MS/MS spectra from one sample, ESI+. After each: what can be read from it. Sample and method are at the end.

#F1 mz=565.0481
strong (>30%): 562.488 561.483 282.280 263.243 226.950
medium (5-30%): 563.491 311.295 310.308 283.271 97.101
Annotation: Fragments with one fitting formula: 97.101 C7H13+. tR 560 s.

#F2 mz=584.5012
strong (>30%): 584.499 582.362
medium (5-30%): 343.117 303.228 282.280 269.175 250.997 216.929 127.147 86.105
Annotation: Ion formula C36H67NNaO3+; adduct and structure open. Another ion of the same compound would help confirm this. Some main peaks are unassigned, so the spectrum may be mixed. tR 561 s.

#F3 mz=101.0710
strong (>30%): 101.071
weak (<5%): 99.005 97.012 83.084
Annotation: Ion formula probably C4H9N2O+. This scan alone may not settle the call. tR 562 s.

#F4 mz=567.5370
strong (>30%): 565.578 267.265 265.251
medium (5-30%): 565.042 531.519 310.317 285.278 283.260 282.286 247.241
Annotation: Ion formula probably C36H71O4+. tR 563 s.

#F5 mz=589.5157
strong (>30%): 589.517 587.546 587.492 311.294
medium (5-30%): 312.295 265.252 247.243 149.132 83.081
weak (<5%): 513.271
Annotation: Ion C36H70NaO4+, likely [M+Na]+ of C36H70O4; structure open. This scan alone may not settle the call. Confidence 0.71. tR 564 s.
Peak formulas, by exact mass: 589.517: C36H70NaO4+ precursor | 311.294: C20H39O2+ | 247.243: C18H31+ | 149.132: C11H17+

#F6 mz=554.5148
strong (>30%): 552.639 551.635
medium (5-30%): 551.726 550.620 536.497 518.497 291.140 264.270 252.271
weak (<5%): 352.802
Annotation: Ion formula C34H68NO4+; adduct and structure open. This scan alone may not settle the call. Some main peaks are unassigned, so the spectrum may be mixed. tR 564 s.

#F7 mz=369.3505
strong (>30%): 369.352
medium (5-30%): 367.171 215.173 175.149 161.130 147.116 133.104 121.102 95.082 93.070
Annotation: Ion formula probably C27H45+. tR 570 s.

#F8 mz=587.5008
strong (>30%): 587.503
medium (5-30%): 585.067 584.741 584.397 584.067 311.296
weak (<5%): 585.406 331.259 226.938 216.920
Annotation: Ion formula probably C36H68NaO4+. This scan alone may not settle the call. tR 572 s.

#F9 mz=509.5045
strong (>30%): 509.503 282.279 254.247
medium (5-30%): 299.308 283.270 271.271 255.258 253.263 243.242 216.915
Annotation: Ion formula probably C32H65N2O2+. Confidence 0.52. tR 575 s.
Candidates for C32H64N2O2 [M+H]+, with the chance of each: 0.14 N-[2-(tetradecanoylamino)ethyl]hexadecanamide, CCCCCCCCCCCCCCCC(=O)NCCNC(=O)CCCCCCCCCCCCC | 0.04 N-[4-(tetradecanoylamino)butyl]tetradecanamide, CCCCCCCCCCCCCC(=O)NCCCCNC(=O)CCCCCCCCCCCCC | 0.82 other
Peak formulas, by exact mass: 509.503: C32H65N2O2+ precursor | 299.308: C18H39N2O+ | 282.279: C18H36NO+ | 254.247: C16H32NO+ | 253.263: C16H33N2+ | 243.242: C14H31N2O+

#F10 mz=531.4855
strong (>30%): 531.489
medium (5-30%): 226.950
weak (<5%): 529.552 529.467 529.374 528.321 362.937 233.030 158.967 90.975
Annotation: Ion formula C32H64N2NaO2+; adduct and structure open. Another ion of the same compound would help confirm this. tR 576 s.

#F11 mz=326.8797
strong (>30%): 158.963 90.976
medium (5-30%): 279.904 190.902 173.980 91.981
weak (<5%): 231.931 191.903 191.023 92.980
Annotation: Ion formula probably C5H2ClKN4NaO3S2+. Another ion of the same compound would help confirm this. Some main peaks are unassigned, so the spectrum may be mixed. tR 577 s.

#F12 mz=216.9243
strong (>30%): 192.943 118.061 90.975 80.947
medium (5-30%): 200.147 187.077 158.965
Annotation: Probably not a sample metabolite as such: salt cluster ion, C2H2O4ClNa4+. This scan alone may not settle the call. Confidence 0.91. tR 577 s.

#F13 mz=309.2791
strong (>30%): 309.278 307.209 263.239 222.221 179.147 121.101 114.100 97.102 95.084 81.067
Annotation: Ion formula C20H37O2+; adduct and structure open. tR 583 s.

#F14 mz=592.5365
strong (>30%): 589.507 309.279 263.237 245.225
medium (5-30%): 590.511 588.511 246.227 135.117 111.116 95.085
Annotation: Fragments with one fitting formula: 135.117 C10H15+, 111.116 C8H15+. tR 584 s.

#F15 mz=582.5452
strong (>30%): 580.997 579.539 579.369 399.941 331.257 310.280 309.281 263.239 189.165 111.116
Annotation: Ion formula probably C36H72NO4+. Some main peaks are unassigned, so the spectrum may be mixed. tR 585 s.

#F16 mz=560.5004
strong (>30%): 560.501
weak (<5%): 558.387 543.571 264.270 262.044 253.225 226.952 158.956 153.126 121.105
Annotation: Ion formula probably C36H66NO3+. This scan alone may not settle the call. tR 586 s.

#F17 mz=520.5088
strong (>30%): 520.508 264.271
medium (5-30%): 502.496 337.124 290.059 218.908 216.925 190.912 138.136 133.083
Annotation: Ion formula probably C34H66NO2+. tR 586 s.

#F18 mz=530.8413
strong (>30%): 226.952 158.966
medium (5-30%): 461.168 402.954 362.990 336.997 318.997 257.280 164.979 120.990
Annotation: Reads as inorganic or metal-containing ion. This scan alone may not settle the call. Confidence 0.63. tR 590 s.

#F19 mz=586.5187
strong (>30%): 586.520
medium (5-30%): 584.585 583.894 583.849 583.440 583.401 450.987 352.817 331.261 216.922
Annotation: Ion formula C36H69NNaO3+; adduct and structure open. Another ion of the same compound would help confirm this. tR 591 s.

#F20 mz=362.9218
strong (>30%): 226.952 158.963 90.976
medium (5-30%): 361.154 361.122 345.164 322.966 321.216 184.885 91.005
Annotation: Reads as inorganic or metal-containing ion. Confidence 0.80. tR 591 s.

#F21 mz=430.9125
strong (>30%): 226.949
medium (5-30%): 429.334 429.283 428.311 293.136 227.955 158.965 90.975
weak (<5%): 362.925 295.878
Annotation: Reads as inorganic or metal-containing ion. Confidence 0.80. tR 592 s.

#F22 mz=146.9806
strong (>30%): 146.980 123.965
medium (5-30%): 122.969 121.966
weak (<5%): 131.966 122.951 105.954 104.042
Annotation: Reads as inorganic or metal-containing ion. Confidence 0.80. tR 594 s.

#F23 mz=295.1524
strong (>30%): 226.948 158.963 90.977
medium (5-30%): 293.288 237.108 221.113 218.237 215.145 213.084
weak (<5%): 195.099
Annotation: Reads as inorganic or metal-containing ion. This scan alone may not settle the call. Confidence 0.61. tR 595 s.

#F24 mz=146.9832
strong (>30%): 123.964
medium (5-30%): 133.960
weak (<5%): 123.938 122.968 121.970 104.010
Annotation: Reads as inorganic or metal-containing ion. Confidence 0.80. tR 596 s.

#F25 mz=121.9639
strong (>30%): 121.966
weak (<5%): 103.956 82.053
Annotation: Reads as inorganic or metal-containing ion. This scan alone may not settle the call. Confidence 0.62. tR 597 s.

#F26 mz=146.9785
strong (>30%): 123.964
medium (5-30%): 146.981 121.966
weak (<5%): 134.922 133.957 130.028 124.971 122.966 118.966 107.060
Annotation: Reads as inorganic or metal-containing ion. Confidence 0.80. tR 597 s.

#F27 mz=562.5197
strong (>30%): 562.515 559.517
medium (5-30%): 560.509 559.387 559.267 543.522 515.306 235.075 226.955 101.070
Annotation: Ion formula probably C36H68NO3+. This scan alone may not settle the call. tR 602 s.

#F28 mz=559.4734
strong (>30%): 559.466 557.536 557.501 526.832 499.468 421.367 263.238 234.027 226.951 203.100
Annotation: Ion formula probably C36H63O4+. This scan alone may not settle the call. tR 605 s.

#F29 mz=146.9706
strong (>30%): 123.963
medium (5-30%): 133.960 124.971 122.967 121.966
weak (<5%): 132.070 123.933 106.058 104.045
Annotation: Reads as inorganic or metal-containing ion. Confidence 0.80. tR 605 s.

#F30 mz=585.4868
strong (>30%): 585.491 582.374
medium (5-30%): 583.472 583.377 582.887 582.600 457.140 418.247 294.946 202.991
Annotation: Ion formula probably C36H66NaO4+. This scan alone may not settle the call. Some main peaks are unassigned, so the spectrum may be mixed. tR 606 s.

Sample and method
Organism or sample type: Homo sapiens
Mass spectrometer: impact
Study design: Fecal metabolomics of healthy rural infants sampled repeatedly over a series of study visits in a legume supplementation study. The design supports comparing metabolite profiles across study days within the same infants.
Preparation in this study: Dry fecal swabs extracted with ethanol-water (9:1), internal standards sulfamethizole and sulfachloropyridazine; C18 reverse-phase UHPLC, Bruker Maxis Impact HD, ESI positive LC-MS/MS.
Run details: clinical group: healthy; extract: ethanol-water (9:1); time: day 24; method: C18 reverse phase, ESI positive, Maxis Impact HD; material: feces
Project: Malawi Legume Study
